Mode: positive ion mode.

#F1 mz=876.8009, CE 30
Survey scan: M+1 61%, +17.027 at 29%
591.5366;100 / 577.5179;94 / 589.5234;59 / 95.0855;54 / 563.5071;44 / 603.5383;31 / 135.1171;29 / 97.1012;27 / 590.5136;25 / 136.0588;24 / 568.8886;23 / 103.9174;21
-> Composition C55H106NO6+; not identified further. Observed at 21.8 min.

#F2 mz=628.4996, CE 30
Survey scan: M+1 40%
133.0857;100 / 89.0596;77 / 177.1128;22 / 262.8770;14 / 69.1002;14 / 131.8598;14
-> [M+NH4]+ of C32H66O10; a weak lead is CCCCCCCCCCCCCCOCCOCCOCCOCCOCCOCCOCCOCCOCCO or something close to it. Observed at 21.8 min.
Fragment ions: 89.0596: C4H9O2+ | 133.0857: C6H13O3+ | 177.1128: C8H17O4+
Chance of each structure for C32H66O10 [M+NH4]+: CCCCCCCCCCCCCCOCCOCCOCCOCCOCCOCCOCCOCCOCCO: 0.64 | not listed: 0.36

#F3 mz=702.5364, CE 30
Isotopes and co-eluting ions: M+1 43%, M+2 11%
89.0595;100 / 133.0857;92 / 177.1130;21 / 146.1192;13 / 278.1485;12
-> C35H76NO12+; most likely C35H72O12 as [M+NH4]+. No structure assigned. Observed at 21.8 min.
Fragment ions: 89.0595: C4H9O2+ | 133.0857: C6H13O3+
Chance of each structure for C35H72O12 [M+NH4]+: CCCCCCCCCCCCCOCCOCCOCCOCCOCCOCCOCCOCCOCCOCCOCCO: 0.49 | CC(C)CCCCCCCCCCOCCOCCOCCOCCOCCOCCOCCOCCOCCOCCOCCO: 0.03 | not listed: 0.48

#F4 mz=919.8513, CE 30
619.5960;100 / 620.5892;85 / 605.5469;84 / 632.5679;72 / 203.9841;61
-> Tentative composition C58H112NO6+. The selected precursor is its M+1 isotope peak. The spectrum may be mixed. Observed at 21.8 min.

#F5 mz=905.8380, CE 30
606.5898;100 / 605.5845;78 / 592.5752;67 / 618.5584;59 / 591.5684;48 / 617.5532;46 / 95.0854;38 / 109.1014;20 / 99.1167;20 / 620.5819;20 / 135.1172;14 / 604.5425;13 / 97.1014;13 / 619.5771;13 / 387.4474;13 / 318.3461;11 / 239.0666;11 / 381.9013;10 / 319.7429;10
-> Tentative composition C57H110NO6+. The selected precursor is its M+1 isotope peak. The spectrum may be mixed. Observed at 21.8 min.

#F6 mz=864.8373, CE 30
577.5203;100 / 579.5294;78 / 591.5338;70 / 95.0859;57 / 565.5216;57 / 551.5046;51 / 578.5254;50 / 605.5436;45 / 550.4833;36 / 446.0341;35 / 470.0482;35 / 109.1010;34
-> Tentative composition C55H110NO5+. A better scan would help confirm this. The spectrum may be mixed. Observed at 21.8 min.

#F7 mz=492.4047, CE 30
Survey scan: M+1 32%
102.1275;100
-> Tentative composition C30H54NO4+. Observed at 21.8 min.
Fragment ions: 102.1275: C6H16N+

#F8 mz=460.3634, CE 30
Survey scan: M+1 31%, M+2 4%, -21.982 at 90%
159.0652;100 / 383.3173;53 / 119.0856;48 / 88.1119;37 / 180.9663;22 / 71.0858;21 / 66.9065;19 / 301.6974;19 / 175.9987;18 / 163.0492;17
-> Composition C25H50NO6+; not identified further. Class: Glycerolipids. A better scan would help confirm this. Observed at 21.8 min.
Fragment ions: 71.0858: C5H11+ | 119.0856: C9H11+ | 159.0652: C7H11O4+

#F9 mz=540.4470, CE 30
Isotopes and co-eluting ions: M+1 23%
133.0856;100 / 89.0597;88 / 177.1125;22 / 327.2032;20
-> [M+NH4]+ of C28H58O8; a weak lead is CCCCCCCCCCCCCCOCCOCCOCCOCCOCCOCCOCCO or something close to it. Class: Organooxygen compounds. Observed at 21.8 min.
Chance of each structure for C28H58O8 [M+NH4]+: CCCCCCCCCCCCCCOCCOCCOCCOCCOCCOCCOCCO: 0.60 | not listed: 0.40

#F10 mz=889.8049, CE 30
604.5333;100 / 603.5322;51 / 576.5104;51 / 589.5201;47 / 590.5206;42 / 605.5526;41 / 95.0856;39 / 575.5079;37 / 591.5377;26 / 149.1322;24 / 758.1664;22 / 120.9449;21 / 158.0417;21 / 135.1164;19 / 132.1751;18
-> Composition C56H106NO6+; not identified further. The selected precursor is its M+1 isotope peak. Observed at 21.8 min.

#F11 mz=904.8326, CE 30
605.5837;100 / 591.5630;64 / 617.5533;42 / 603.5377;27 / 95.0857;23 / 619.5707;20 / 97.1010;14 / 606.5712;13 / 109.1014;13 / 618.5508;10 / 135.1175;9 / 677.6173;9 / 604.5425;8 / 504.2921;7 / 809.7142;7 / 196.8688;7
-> Tentative composition C57H110NO6+. A better scan would help confirm this. The spectrum may be mixed. Observed at 21.8 min.

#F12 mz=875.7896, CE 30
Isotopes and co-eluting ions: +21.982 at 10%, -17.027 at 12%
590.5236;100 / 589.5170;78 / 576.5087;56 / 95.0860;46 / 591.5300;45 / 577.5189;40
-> Composition C55H104NO6+; not identified further. Class: Glycerolipids. The selected precursor is its M+1 isotope peak. Observed at 21.8 min.

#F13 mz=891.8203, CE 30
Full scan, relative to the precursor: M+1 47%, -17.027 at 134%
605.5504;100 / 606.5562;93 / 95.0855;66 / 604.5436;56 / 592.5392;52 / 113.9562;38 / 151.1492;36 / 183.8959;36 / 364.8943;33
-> Tentative composition C56H108NO6+. Observed at 21.8 min.

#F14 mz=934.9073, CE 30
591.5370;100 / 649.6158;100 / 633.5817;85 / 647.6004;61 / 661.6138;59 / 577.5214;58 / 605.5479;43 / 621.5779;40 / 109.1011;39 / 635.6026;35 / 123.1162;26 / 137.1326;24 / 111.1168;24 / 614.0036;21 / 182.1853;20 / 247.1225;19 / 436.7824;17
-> Small ions: 137.1326 C10H17+, 123.1162 C9H15+, 111.1168 C8H15+, 109.1011 C8H13+. Formula: undetermined. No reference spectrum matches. The spectrum may be mixed. Observed at 21.8 min.

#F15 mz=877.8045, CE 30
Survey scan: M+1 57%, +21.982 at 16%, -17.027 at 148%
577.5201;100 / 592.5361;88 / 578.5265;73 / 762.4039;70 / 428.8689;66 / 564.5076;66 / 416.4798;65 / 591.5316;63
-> Composition C55H106NO6+; not identified further. The selected precursor is its M+1 isotope peak. Observed at 21.8 min.

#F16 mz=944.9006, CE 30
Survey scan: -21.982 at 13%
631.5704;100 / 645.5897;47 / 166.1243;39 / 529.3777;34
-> Tentative composition C61H118NO5+. A better scan would help confirm this. Some main peaks are unassigned, so the spectrum may be mixed. Observed at 21.8 min.

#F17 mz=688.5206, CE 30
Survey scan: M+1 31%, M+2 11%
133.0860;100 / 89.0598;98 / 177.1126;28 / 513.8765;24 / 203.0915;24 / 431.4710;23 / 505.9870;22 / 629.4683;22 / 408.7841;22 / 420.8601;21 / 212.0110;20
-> [M+NH4]+ of C34H70O12; a weak lead is CCCCCCCCCCCCOCCOCCOCCOCCOCCOCCOCCOCCOCCOCCOCCO or something close to it. Observed at 21.8 min.
Fragment ions: 89.0598: C4H9O2+ | 133.0860: C6H13O3+ | 177.1126: C8H17O4+ | 203.0915: C9H15O5+
Chance of each structure for C34H70O12 [M+NH4]+: CCCCCCCCCCCCOCCOCCOCCOCCOCCOCCOCCOCCOCCOCCOCCO: 0.63 | not listed: 0.37

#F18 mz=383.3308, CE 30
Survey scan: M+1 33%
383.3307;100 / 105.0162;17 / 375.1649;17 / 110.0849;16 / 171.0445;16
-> Tentative composition C27H43O+. A better scan would help confirm this. Observed at 21.8 min.

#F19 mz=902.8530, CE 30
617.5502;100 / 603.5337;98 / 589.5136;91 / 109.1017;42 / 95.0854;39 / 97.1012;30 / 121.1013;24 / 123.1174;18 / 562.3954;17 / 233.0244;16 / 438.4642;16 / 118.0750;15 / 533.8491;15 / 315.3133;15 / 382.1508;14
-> Tentative composition C58H112NO5+. The spectrum may be mixed. Observed at 21.8 min.
Fragment ions: 95.0854: C7H11+ | 97.1012: C7H13+ | 109.1017: C8H13+ | 121.1013: C9H13+ | 123.1174: C9H15+ | 603.5337: C39H71O4+ | 617.5502: C40H73O4+

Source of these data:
Organism or sample type: Caenorhabditis elegans
Instrument: Thermo Orbitrap ID-X Tribrid
Sample metadata: method: positive mode lipidomics, C18; time: day 1 adult; material: whole worms (day 1 adults); genotype: osm-8(dr170) ptr-23(dr180) double mutant; medium: NGM plates with OP50, 51 mM NaCl; chromatography: Reversed phase; Thermo Accucore Vanquish C18+ UHPLC (100 x 2.1mm, 1.5um)
Title: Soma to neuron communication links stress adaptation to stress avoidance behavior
